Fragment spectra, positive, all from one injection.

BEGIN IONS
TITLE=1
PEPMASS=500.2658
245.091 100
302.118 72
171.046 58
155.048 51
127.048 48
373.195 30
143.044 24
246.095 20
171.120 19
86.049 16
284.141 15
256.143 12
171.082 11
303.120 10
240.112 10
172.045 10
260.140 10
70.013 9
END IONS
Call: Fragments with one fitting formula: 143.044 C5H7N2O3+. No formula scored well. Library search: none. RT = 91 s

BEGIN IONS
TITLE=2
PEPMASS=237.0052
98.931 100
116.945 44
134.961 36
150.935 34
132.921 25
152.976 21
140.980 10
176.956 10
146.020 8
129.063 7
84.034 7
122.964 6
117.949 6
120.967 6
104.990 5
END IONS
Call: Likely inorganic or metal-containing ion. RT = 122 s

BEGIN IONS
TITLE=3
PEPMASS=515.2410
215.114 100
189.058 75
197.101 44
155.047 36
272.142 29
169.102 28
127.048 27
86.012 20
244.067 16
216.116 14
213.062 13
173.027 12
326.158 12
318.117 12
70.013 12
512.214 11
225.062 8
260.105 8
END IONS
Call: Fragments with one fitting formula: 169.102 C13H13+. No formula scored well. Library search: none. RT = 85 s

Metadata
Species: Paenibacillus peoriae
Instrument: impact HD
Study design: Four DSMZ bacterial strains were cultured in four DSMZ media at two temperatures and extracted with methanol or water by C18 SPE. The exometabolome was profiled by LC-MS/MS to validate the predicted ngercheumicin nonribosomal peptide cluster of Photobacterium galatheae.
Extract: water
Medium: DSMZ medium 514
Strain: DSM 8320
Setting: growth temperature 30 C
Title: Untargeted LC-MS/MS bacterial exometabolome
Accession: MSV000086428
